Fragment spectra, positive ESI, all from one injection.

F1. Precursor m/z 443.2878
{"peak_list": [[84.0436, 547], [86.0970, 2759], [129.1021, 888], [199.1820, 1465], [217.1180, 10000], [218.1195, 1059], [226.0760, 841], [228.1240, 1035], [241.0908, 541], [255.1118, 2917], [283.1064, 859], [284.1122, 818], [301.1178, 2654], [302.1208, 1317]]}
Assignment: Ion C21H39N4O6+, likely [M+H]+ of C21H38N4O6; structure open. This scan alone may not settle the call. Estimated probability 0.81. Observed at 211 s.

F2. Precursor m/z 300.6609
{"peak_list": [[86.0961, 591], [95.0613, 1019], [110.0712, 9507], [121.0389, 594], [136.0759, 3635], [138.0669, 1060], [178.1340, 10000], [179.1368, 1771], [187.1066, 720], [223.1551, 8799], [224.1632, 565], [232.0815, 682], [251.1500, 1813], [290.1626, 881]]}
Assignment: Fragments with one fitting formula: 86.0961 C5H12N+. No formula scored well. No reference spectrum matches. Observed at 213 s.

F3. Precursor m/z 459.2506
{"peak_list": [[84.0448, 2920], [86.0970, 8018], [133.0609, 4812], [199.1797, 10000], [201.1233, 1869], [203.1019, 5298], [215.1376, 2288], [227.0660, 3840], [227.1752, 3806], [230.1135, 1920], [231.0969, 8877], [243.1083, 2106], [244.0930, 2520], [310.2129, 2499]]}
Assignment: Fragments with one fitting formula: 84.0448 C4H6NO+. No formula scored well. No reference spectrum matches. Observed at 215 s.

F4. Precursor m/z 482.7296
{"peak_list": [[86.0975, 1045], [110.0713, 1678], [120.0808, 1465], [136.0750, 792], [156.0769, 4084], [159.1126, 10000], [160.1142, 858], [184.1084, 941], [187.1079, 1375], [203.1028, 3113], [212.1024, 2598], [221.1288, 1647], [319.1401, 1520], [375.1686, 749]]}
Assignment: Fragments with one fitting formula: 159.1126 C7H15N2O2+, 156.0769 C6H10N3O2+, 110.0713 C5H8N3+. No formula scored well. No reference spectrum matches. Observed at 228 s.

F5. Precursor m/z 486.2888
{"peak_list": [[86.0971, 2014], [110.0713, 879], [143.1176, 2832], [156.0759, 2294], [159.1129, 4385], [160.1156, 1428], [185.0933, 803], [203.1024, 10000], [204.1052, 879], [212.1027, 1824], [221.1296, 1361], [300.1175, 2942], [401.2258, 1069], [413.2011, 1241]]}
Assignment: Ion formula probably C25H44NO6S+. The call may need more than this one scan. Some main peaks are unassigned, so the spectrum may be mixed. Observed at 228 s.

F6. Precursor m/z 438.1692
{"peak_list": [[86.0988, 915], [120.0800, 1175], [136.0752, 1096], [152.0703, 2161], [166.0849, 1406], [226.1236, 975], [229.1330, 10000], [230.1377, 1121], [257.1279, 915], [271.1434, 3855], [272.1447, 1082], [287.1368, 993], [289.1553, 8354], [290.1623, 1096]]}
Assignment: Fragments with one fitting formula: 152.0703 C8H10NO2+, 136.0752 C8H10NO+. No formula scored well. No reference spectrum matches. Observed at 238 s.

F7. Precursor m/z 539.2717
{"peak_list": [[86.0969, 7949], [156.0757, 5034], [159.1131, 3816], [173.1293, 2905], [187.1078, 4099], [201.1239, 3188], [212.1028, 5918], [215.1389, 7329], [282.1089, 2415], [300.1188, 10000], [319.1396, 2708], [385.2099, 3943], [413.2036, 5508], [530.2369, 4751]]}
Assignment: Fragments with one fitting formula: 159.1131 C7H15N2O2+, 86.0969 C5H12N+. No formula scored well. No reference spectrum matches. Observed at 247 s.

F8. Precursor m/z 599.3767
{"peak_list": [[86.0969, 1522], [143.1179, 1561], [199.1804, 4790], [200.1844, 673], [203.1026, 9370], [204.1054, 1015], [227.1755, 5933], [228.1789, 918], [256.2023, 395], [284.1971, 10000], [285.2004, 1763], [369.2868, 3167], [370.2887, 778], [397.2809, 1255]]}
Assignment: Assigned ions: 284.1971 C14H26N3O3+, 227.1755 C12H23N2O2+, 203.1026 C8H15N2O4+. Ion C28H51N6O8+, likely [M+H]+ of C28H50N6O8; structure open. Estimated probability 0.84. Observed at 254 s.

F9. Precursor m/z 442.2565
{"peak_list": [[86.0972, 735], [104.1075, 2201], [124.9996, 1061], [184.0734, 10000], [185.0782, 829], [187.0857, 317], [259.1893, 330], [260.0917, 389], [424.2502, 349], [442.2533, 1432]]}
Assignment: Assigned ions: 184.0734 C5H15NO4P+, 124.9996 C2H6O4P+, 104.1075 C5H14NO+, 86.0972 C5H12N+. A weak lead: LPC 11:0;O, C19H40NO8P, [M+H]+. Estimated probability 0.62. Observed at 266 s.

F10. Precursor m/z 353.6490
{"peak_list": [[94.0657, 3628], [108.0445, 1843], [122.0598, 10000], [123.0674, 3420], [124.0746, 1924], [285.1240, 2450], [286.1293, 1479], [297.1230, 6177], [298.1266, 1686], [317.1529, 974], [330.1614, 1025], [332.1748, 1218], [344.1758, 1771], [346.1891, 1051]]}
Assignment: Fragments with one fitting formula: 122.0598 C7H8NO+, 108.0445 C6H6NO+. No formula scored well. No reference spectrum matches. Observed at 267 s.

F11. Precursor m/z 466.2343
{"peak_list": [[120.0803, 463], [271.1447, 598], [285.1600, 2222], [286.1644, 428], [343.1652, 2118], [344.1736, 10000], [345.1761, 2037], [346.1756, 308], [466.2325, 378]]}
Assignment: Ion formula probably C26H32N3O5+. Possibly formed in the source. Estimated probability 0.74. Observed at 269 s.

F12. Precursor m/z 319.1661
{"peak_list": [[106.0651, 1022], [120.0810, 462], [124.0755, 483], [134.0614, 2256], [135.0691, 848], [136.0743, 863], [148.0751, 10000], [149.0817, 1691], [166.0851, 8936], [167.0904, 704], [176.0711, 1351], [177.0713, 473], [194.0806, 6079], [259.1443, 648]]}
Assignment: Fragment formulas: 259.1443 C15H19N2O2+, 194.0806 C10H12NO3+, 176.0711 C10H10NO2+, 149.0817 C6H13O4+, 148.0751 C9H10NO+, 106.0651 C7H8N+. Ion C17H23N2O4+, likely [M+H]+ of C17H22N2O4; structure open. Estimated probability 0.88. Observed at 274 s.

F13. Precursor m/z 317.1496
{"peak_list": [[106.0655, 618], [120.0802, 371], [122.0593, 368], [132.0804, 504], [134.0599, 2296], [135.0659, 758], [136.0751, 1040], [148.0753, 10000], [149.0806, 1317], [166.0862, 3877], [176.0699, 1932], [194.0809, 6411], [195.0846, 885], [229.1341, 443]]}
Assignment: Main product ions: 194.0809 C10H12NO3+, 176.0699 C10H10NO2+, 166.0862 C9H12NO2+, 148.0753 C9H10NO+, 136.0751 C8H10NO+, 134.0599 C8H8NO+. Ion C17H21N2O4+, likely [M+H]+ of C17H20N2O4; structure open. Estimated probability 0.86. Observed at 276 s.
Structure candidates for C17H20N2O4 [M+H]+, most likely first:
- Cc1c(C=O)[nH]c(Cc2[nH]c(C=O)c(C)c2CCC(=O)O)c1C (in silico): 13%
- Cc1c(C=O)[nH]c(Cc2[nH]c(C=O)c(CCC(=O)O)c2C)c1C (in silico): 3%
- other: 84%

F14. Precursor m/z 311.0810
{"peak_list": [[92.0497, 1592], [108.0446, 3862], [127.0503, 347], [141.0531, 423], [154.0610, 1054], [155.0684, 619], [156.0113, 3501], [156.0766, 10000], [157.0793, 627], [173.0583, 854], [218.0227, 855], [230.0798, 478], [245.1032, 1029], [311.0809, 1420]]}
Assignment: Assigned ions: 156.0766 C6H10N3O2+, 108.0446 C6H6NO+. [M+H]+ of C12H14N4O4S, probably Sulfadimethoxine, COc1cc(NS(=O)(=O)c2ccc(N)cc2)nc(OC)n1. Class: Benzene and substituted derivatives. Estimated probability 0.79. Observed at 287 s.
Structure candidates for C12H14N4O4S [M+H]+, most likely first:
- Sulfadimethoxine, COc1cc(NS(=O)(=O)c2ccc(N)cc2)nc(OC)n1: 79%
- sulphamoprine, COc1cc(OC)nc(NS(=O)(=O)c2ccc(N)cc2)n1: 9%
- Sulfadoxine, COc1ncnc(NS(=O)(=O)c2ccc(N)cc2)c1OC: 5%
- other: 7%

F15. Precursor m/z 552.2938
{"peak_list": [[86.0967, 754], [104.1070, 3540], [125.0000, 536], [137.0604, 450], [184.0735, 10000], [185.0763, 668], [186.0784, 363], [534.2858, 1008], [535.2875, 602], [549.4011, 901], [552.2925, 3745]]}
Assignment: Fragments with one fitting formula: 104.1070 C5H14NO+, 86.0967 C5H12N+. No formula scored well. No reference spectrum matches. Observed at 296 s.

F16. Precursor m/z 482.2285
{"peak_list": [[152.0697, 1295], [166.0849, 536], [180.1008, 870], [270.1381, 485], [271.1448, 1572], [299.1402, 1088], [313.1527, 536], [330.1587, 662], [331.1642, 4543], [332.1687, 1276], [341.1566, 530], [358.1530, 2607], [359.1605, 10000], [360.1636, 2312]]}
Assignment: Peaks explained: 359.1605 C19H23N2O5+, 331.1642 C18H23N2O4+, 271.1448 C16H19N2O2+. Ion C26H32N3O6+, likely [M+H]+ of C26H31N3O6; structure open. Class: Tetrapyrroles and derivatives. Estimated probability 0.77. Observed at 305 s.

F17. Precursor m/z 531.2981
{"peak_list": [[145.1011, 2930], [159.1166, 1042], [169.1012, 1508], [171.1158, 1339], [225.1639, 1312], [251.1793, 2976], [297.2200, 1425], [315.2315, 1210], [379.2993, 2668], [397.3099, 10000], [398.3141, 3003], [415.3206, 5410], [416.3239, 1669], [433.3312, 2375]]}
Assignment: Main product ions: 251.1793 C19H23+, 145.1011 C11H13+. Ion formula C27H47O8S+; adduct and structure open. Observed at 323 s.

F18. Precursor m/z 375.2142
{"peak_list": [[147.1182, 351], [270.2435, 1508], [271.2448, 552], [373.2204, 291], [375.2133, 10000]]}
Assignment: Ion formula probably C20H32NaO5+. This scan alone may not settle the call. Observed at 324 s.

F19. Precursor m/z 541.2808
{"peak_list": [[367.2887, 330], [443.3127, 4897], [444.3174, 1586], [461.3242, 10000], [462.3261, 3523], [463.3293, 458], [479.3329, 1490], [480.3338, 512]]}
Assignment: Losses from the precursor: SO3 to 461.3242. Fragment formulas: 461.3242 C26H46NaO5+, 443.3127 C26H44NaO4+. Likely CC(CCC(CCO)OS(=O)(=O)O)C1CCC2C3C(O)CC4CC(O)CCC4(C)C3CC(O)C12C or a close isomer (C26H46O8S, [M+Na]+). Class: Steroids and steroid derivatives. Estimated probability 0.77. Observed at 329 s.

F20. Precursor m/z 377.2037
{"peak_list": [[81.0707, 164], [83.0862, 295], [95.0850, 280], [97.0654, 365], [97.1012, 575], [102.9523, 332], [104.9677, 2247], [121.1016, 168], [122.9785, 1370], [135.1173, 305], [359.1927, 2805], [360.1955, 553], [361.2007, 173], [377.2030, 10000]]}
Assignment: Losses from the precursor: H2O to 359.1927. Fragments with one fitting formula: 135.1173 C10H15+, 97.1012 C7H13+, 95.0850 C7H11+. No formula scored well. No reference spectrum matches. Observed at 338 s.

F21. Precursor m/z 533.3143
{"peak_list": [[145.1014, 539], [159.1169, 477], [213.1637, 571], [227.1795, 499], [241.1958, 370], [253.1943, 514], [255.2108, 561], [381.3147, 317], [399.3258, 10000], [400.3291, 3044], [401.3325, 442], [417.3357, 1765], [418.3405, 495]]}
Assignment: Main product ions: 255.2108 C19H27+, 213.1637 C16H21+. Ion formula C27H49O8S+; adduct and structure open. Observed at 343 s.

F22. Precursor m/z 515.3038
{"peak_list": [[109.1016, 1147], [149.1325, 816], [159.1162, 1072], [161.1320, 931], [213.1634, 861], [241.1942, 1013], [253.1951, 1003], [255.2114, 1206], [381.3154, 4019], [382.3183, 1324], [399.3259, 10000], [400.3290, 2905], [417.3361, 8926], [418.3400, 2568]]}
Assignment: Fragment formulas: 417.3361 C27H45O3+, 255.2114 C19H27+. Ion formula C27H47O7S+; adduct and structure open. Observed at 354 s.

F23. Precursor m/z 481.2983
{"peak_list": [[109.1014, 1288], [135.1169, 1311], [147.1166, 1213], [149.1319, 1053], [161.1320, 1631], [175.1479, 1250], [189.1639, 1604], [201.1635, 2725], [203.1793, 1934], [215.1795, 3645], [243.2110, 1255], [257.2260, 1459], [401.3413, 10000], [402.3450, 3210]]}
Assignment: Losses from the precursor: SO3 to 401.3413. Peaks explained: 401.3413 C27H45O2+, 215.1795 C16H23+, 201.1635 C15H21+. Ion C27H45O5S+, likely [M+H-2H2O]+ of C27H48O7S; structure open. Class: Steroids and steroid derivatives. Estimated probability 0.82. Observed at 375 s.

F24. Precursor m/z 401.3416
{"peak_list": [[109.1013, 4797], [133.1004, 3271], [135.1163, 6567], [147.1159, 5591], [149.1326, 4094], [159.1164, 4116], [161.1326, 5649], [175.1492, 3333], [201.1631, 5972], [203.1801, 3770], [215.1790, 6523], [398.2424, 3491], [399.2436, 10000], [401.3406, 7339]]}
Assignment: Assigned ions: 215.1790 C16H23+, 135.1163 C10H15+. Ion formula C27H45O2+; adduct and structure open. Class: Steroids and steroid derivatives. Estimated probability 0.99. Observed at 376 s.
Structure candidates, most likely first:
- CC(CCCC(CO)CO)C1CCC2C3C(O)CC4CC(O)CCC4(C)C3CCC12C as [M+H-2H2O]+: 7%
- 3beta-Hydroxy-5beta-cholestan-26-oic acid, CC(CCCC(C)C1CCC2C3CCC4CC(O)CCC4(C)C3CCC12C)C(=O)O as [M+H-H2O]+: 3%
- CC(CCCC(CO)CO)C1CCC2C3CCC4CC(O)CCC4(C)C3CC(O)C12C as [M+H-2H2O]+ (in silico): 3%
- other: 87%

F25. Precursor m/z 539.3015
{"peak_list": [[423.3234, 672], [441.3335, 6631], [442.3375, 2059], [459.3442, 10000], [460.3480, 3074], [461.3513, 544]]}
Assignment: Losses from the precursor: SO3 to 459.3442. Peaks explained: 459.3442 C27H48NaO4+, 441.3335 C27H46NaO3+. Ion C27H48NaO7S+, likely [M+Na]+ of C27H48O7S; structure open. Estimated probability 0.87. Observed at 376 s.

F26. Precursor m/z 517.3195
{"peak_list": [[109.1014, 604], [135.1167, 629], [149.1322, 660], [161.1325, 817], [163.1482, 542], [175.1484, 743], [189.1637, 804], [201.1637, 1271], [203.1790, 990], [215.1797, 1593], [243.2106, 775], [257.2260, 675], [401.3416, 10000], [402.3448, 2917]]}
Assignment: Peaks explained: 243.2106 C18H27+, 215.1797 C16H23+, 203.1790 C15H23+, 201.1637 C15H21+, 189.1637 C14H21+, 161.1325 C12H17+. Ion C27H49O7S+, likely [M+H]+ of C27H48O7S; structure open. Observed at 377 s.

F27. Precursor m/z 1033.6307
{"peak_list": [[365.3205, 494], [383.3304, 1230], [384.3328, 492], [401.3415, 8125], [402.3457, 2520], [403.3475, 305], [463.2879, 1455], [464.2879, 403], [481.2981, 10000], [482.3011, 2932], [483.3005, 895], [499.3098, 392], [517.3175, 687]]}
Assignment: Fragments: 481.2981 C27H45O5S+, 463.2879 C27H43O4S+, 401.3415 C27H45O2+, 383.3304 C27H43O+. Ion formula probably C54H97O14S2+. Class: Steroids and steroid derivatives. Estimated probability 0.83. Observed at 381 s.

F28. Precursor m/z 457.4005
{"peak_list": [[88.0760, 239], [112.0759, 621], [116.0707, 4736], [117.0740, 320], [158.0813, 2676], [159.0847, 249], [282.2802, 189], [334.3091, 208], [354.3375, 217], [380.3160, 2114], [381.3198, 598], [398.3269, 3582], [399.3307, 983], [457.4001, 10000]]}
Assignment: Losses from the precursor: C3H9N to 398.3269. Formula candidates: C26H53N2O4+ (score 0.72, explains 68%). Top candidate: [M+H]+ of C26H52N2O4. Under C26H53N2O4+: fragments: 398.3269 C23H44NO4+, 158.0813 C7H12NO3+, 116.0707 C5H10NO2+. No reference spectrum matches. Observed at 385 s.

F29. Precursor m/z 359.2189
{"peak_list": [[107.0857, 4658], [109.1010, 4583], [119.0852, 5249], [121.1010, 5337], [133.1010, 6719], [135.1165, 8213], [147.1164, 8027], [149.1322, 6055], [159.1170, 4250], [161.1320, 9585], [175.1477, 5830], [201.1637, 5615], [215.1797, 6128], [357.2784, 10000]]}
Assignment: Ion formula C20H32NaO4+; adduct and structure open. This scan alone may not settle the call. Estimated probability 0.97. Observed at 388 s.

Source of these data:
Sample origin: Kyphosus vaigiensis
MS platform: maXis
Preparation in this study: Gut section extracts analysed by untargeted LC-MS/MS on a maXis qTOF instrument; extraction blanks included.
Study design: Untargeted metabolomics of gut sections from Kyphosus fish fed monodiets of seaweeds (Sargassum, Gracilaria or a mixture) in captivity, compared with wild-caught fish. The design compares diets and gut sections.
Material: gut (foregut or midgut)
Treatment: Gracilaria diet
Setting: farmed
Data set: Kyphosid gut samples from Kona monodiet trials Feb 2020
Keywords: fish, seaweed, digestion, metabolomics
